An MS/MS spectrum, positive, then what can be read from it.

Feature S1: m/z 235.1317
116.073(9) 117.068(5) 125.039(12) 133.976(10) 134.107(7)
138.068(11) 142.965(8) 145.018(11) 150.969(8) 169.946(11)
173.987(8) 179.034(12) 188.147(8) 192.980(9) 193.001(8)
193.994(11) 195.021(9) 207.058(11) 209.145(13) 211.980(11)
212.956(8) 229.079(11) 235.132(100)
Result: Ion formula probably C12H20NaO3+. This ion alone may not settle the call. Elutes at 146 s.

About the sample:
Instrument: maXis
Sample metadata: run type: blank
Project: CalTech murine model autism study
